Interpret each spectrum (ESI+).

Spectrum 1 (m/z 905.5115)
strong (>30%): 645.485 720.511 818.536
medium (5-30%): 282.941 623.577 [C43H75O2+] 698.609 819.545 820.566
weak (<5%): 207.961 622.287 625.346 646.505 663.581 666.378 679.370 718.581 719.546 807.642 817.475 842.528 845.538 846.605 862.655 881.621 887.640 900.494
Result: Tentatively the lipid PI 38:6 (C47H79O13P, [M+Na]+). RT 40.1 min.

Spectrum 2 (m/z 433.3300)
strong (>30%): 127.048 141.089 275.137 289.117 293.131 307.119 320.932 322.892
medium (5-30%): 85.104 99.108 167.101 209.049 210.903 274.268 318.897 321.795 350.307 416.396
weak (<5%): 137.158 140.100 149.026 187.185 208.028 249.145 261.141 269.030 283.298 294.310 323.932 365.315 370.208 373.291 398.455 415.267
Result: Ion formula probably C27H45O4+. This ion alone may not settle the call. Some main peaks are unassigned, so the spectrum may be mixed. RT 40.1 min.

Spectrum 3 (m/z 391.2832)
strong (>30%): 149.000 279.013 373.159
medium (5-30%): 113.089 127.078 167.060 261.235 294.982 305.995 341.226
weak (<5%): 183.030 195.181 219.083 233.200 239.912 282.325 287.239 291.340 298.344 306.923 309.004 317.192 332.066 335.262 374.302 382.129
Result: Ion formula C24H39O4+; adduct and structure open. This scan alone may not settle the call. Some main peaks are unassigned, so the spectrum may be mixed. RT 40.1 min.

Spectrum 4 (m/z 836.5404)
strong (>30%): 651.550
medium (5-30%): 650.453 [C37H65NO6P+] 738.458 749.601
weak (<5%): 293.249 392.417 449.447 496.390 518.164 537.612 553.145 563.669 627.530 629.456 652.308 695.528 696.648 713.789 777.541 778.525 793.634 804.764 817.630 818.664 819.719
Result: Tentatively the lipid PS 40:6 (C46H78NO10P, [M+H]+). This scan alone may not settle the call. RT 40.1 min.

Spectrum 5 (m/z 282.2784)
strong (>30%): 247.242 [C18H31+] 265.252 [C18H33O+] 282.279 [C18H36NO+ (precursor)]
medium (5-30%): 95.086 [C7H11+] 97.101 [C7H13+] 100.076 [C5H10NO+] 109.101 [C8H13+] 111.080 [C7H11O+] 111.117 [C8H15+] 114.091 [C6H12NO+] 121.101 [C9H13+] 123.117 [C9H15+] 125.096 [C8H13O+] 128.107 [C7H14NO+] 135.117 [C10H15+] 139.112 [C9H15O+] 142.122 [C8H16NO+] 149.132 [C11H17+] 156.138 [C9H18NO+] 163.148 177.164
weak (<5%): 97.065 [C6H9O+] 107.085 [C8H11+] 125.132 [C9H17+] 137.132 [C10H17+] 151.148 [C11H19+] 153.127 [C10H17O+] 165.164 [C12H21+] 167.143 [C11H19O+] 170.154 [C10H20NO+] 184.169 [C11H22NO+] 191.179 198.185 [C12H24NO+] 209.190 [C14H25O+] 212.201 [C13H26NO+] 226.216 [C14H28NO+]
Result: Tentatively the lipid FA 18:1 amide (C18H35NO, [M+H]+). RT 40.2 min.

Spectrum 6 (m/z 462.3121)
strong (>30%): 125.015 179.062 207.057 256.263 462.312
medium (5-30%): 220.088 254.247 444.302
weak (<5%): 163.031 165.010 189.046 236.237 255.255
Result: Mass differences fit H2O to 444.302. Ranked ion formulas (unconfirmed): C27H45NO3P+, score 0.84; C28H45ClNO2+, score 0.16. If right, neutral C27H44NO3P, [M+H]+. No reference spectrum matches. RT 40.2 min.

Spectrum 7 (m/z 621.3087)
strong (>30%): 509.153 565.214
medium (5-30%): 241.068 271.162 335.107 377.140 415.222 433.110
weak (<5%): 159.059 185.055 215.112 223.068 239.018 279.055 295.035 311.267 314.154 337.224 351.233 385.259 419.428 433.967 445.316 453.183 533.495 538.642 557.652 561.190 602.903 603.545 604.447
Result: Ion formula C33H51O7P2+; adduct and structure open. This scan alone may not settle the call. Some main peaks are unassigned, so the spectrum may be mixed. RT 40.3 min.

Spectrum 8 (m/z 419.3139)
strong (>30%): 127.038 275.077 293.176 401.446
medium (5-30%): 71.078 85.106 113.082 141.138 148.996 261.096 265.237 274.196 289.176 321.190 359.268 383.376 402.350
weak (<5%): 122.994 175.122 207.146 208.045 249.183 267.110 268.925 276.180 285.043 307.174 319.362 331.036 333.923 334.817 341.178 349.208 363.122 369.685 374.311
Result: Ion formula probably C26H43O4+. This scan alone may not settle the call. Some main peaks are unassigned, so the spectrum may be mixed. RT 40.4 min.

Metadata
Source: Mus musculus
MS platform: LTQ Orbitrap Velos
Method: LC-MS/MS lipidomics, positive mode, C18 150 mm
Material: brain cortex
Strain: C57BL/6J
Extract: MPLEx chloroform/methanol, lipid phase
Treatment: wild-type West Nile virus
Time: 1 days
Title: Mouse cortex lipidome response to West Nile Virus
